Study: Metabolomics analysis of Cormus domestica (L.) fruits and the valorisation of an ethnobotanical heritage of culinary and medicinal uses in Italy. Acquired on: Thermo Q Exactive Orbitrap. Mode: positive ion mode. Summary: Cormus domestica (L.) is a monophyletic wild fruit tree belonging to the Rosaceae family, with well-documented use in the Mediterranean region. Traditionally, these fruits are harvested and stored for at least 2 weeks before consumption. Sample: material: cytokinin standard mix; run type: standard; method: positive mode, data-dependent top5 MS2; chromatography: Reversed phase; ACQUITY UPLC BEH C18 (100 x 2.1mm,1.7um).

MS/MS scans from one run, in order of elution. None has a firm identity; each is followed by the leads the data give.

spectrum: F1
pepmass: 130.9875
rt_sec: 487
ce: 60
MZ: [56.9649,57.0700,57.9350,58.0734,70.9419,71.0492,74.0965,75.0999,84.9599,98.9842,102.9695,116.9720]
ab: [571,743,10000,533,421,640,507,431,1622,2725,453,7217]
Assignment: Likely inorganic or metal-containing ion. Estimated probability 0.80. The spectrum may be mixed.

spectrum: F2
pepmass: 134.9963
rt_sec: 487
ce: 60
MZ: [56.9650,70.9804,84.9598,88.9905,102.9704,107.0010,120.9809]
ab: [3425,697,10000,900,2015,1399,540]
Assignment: Reads as calcium adduct ion (CaC2H7O4+). Estimated probability 0.78.

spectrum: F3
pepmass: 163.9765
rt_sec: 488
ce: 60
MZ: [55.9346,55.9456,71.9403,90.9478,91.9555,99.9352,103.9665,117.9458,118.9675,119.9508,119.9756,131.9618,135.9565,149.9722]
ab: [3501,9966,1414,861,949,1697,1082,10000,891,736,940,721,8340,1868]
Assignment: Likely inorganic or metal-containing ion. Estimated probability 0.80. The spectrum may be mixed.

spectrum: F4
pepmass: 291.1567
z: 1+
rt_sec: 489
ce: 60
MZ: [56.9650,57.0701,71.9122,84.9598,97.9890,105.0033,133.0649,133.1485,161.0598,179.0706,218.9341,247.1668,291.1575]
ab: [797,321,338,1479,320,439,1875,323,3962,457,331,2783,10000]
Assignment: Losses from the precursor: CO2 to 247.1668. Formula: undetermined. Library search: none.

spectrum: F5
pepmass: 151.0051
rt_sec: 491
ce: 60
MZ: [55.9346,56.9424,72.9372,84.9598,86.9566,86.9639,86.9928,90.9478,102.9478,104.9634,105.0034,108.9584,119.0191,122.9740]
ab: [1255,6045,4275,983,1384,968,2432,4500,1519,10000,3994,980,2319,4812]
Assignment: Likely inorganic or metal-containing ion. Estimated probability 0.80.

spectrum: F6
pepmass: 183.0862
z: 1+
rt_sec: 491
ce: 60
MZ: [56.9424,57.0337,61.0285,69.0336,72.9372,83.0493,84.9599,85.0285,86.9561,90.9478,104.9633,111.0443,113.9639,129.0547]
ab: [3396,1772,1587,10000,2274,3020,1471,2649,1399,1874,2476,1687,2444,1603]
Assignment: Best ion formula, uncertain: C6H15O6+. This ion alone may not settle the call. Estimated probability 0.74.
Fragment ions: m/z 57.0337 C3H5O+; m/z 61.0285 C2H5O2+; m/z 69.0336 C4H5O+; m/z 83.0493 C5H7O+; m/z 85.0285 C4H5O2+ loss of C2H10O4; m/z 111.0443 C6H7O2+ loss of H8O4; m/z 129.0547 C6H9O3+ loss of 3 H2O

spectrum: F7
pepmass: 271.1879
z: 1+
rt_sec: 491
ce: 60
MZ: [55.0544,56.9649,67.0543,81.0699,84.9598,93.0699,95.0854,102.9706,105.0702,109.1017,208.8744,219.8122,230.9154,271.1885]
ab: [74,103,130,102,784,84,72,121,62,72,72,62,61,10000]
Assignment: Composition C13H28NaO4+; not identified further. This ion alone may not settle the call.

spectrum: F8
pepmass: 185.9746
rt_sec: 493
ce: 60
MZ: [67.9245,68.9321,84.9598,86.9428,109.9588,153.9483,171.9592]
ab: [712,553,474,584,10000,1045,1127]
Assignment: Likely inorganic or metal-containing ion. Estimated probability 0.80.

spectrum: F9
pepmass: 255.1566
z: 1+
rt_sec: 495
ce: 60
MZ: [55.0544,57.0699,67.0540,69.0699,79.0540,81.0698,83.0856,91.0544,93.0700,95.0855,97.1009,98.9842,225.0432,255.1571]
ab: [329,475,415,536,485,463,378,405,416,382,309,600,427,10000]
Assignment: C12H24NaO4+; most likely C12H24O4 as [M+Na]+. No structure assigned. Estimated probability 0.72.
Fragment ions: m/z 55.0544 C4H7+; m/z 57.0699 C4H9+; m/z 67.0540 C5H7+; m/z 69.0699 C5H9+; m/z 79.0540 C6H7+; m/z 81.0698 C6H9+; m/z 83.0856 C6H11+; m/z 91.0544 C7H7+; m/z 93.0700 C7H9+; m/z 95.0855 C7H11+; m/z 97.1009 C7H13+; m/z 255.1571 precursor

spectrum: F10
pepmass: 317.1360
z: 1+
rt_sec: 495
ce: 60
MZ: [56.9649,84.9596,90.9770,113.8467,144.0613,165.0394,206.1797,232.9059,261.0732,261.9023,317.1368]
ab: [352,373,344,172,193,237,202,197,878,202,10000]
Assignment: Best ion formula, uncertain: C16H22NaO5+. A better scan would help confirm this.

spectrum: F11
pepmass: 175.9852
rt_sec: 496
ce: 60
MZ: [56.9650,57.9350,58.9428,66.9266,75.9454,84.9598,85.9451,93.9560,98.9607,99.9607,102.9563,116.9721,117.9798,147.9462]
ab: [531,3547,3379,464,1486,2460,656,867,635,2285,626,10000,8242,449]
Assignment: Likely inorganic or metal-containing ion. Estimated probability 0.80.

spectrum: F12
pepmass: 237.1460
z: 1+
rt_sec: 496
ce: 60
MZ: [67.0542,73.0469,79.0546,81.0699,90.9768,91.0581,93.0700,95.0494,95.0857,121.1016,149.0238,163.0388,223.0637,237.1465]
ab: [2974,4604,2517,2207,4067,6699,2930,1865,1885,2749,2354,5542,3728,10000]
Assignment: Best ion formula, uncertain: C12H22NaO3+.

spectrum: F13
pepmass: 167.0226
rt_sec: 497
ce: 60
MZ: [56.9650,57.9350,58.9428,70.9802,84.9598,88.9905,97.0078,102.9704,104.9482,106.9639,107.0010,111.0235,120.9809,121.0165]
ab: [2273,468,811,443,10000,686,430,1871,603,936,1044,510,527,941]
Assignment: Likely inorganic or metal-containing ion. Estimated probability 0.80. The spectrum may be mixed.

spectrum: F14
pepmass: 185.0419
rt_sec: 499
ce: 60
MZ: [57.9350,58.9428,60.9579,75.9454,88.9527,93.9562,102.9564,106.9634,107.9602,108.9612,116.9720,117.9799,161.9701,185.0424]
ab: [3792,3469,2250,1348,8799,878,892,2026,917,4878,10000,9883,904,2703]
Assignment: Likely inorganic or metal-containing ion. Estimated probability 0.80. The spectrum may be mixed.

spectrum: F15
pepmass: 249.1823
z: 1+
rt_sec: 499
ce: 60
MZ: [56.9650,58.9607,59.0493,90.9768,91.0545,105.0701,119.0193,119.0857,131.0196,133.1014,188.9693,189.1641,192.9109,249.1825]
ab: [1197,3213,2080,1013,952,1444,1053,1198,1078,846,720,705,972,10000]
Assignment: Composition C14H26NaO2+; not identified further. This ion alone may not settle the call.

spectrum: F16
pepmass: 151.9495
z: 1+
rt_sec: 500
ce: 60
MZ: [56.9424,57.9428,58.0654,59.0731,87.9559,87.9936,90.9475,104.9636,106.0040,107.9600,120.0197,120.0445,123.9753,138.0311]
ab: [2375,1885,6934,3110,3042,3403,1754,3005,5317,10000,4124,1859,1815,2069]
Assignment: Losses from the precursor: CO2 to 107.9600. Formula: undetermined. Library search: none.

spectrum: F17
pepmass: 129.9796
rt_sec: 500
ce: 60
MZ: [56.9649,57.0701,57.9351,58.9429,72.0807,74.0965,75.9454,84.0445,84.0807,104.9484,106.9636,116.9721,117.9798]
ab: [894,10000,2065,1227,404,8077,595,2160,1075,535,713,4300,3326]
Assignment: Formula: undetermined. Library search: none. The spectrum may be mixed.

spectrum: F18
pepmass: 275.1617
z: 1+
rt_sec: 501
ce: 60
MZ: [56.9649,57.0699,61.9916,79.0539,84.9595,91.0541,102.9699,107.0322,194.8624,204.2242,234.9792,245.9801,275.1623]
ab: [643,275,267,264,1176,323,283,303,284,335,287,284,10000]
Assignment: Composition C15H24NaO3+; not identified further. This ion alone may not settle the call.

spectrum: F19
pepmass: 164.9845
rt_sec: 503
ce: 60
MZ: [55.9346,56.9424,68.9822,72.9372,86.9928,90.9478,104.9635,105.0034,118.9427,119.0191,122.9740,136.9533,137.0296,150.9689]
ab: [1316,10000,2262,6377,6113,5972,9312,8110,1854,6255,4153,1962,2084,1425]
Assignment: Likely inorganic or metal-containing ion. Estimated probability 0.80.

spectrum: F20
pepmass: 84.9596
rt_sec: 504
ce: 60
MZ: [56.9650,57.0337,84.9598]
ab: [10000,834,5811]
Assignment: Likely inorganic or metal-containing ion. Estimated probability 0.80.

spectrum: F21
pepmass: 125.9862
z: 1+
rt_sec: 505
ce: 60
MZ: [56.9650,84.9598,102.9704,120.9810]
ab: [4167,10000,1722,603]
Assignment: Reads as calcium adduct ion (CaC3H4NO2+). Estimated probability 0.65.

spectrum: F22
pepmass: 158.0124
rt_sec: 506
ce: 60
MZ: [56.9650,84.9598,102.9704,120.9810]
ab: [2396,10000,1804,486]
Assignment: Likely inorganic or metal-containing ion. Estimated probability 0.80.

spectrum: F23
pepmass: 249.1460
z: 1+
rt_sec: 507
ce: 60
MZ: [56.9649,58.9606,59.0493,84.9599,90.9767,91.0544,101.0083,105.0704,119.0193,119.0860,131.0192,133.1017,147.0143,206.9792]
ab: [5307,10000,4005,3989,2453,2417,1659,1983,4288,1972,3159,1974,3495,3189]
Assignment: Composition C13H22NaO3+; not identified further. This ion alone may not settle the call.

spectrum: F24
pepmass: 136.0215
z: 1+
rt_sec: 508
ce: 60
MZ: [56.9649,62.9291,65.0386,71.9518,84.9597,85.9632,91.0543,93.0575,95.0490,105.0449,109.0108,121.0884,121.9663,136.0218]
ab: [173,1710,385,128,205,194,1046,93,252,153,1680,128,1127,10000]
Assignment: Best ion formula, uncertain: C7H6NS+.

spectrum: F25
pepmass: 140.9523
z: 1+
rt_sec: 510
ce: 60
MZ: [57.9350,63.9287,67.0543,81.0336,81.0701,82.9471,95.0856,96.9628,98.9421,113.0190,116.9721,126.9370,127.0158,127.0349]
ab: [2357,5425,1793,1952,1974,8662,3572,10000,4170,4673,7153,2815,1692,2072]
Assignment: Losses from the precursor: C2H2O to 98.9421, CO2 to 96.9628. Formula: undetermined. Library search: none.

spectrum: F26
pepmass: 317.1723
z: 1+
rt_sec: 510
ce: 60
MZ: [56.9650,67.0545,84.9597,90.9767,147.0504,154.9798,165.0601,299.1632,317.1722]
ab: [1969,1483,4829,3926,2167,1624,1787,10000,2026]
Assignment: Losses from the precursor: H2O to 299.1632. Formula: undetermined. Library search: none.

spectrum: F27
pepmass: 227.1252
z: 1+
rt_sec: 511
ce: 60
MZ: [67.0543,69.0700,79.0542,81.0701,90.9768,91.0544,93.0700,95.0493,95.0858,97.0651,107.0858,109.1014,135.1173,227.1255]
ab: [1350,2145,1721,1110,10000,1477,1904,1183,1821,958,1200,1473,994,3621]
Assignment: Best ion formula, uncertain: C10H20NaO4+. The call may need more than this one scan. Estimated probability 0.77. The spectrum may be mixed.
Fragment ions: m/z 67.0543 C5H7+; m/z 69.0700 C5H9+; m/z 79.0542 C6H7+; m/z 81.0701 C6H9+; m/z 91.0544 C7H7+; m/z 93.0700 C7H9+; m/z 95.0493 C6H7O+; m/z 95.0858 C7H11+; m/z 97.0651 C6H9O+; m/z 107.0858 C8H11+; m/z 109.1014 C8H13+; m/z 135.1173 C10H15+ loss of H5NaO4; m/z 227.1255 precursor

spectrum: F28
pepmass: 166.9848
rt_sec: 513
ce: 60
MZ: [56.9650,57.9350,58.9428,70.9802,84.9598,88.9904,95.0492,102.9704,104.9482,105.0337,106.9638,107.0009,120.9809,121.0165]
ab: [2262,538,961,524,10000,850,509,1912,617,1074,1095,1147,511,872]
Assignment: Likely inorganic or metal-containing ion. Estimated probability 0.80. The spectrum may be mixed.

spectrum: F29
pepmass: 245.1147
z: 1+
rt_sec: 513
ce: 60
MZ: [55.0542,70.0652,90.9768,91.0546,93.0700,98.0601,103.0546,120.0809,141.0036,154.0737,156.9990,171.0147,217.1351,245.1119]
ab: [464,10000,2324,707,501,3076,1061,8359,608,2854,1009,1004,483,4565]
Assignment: Formula: undetermined. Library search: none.
